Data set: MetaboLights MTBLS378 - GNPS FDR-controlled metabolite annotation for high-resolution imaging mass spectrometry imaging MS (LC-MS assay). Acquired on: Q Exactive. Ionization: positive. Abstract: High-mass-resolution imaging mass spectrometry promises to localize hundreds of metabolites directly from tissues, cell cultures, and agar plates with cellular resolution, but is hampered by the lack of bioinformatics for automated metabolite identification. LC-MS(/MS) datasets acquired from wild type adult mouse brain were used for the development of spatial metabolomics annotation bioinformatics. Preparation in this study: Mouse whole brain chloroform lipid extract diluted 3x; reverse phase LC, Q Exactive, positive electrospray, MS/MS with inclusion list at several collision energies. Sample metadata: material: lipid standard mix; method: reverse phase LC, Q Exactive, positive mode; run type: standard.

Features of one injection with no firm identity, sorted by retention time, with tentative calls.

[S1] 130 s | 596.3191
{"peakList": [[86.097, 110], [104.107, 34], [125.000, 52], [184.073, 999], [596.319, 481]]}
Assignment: Candidate ion formulas, none certain: C32H47NNaO8+ (100% of fragment height). If right, neutral C32H47NO8, [M+Na]+. Small ions: 86.097 C5H12N+.

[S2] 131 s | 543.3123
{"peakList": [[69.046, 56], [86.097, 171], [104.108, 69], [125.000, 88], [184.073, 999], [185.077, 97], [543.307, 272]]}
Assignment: Small ions: 104.108 C5H14NO+, 86.097 C5H12N+, 69.046 C3H5N2+.

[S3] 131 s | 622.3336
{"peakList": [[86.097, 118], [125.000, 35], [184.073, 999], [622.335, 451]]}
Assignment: Ion formula probably C29H53NO11P+. Another ion of the same compound would help confirm this.
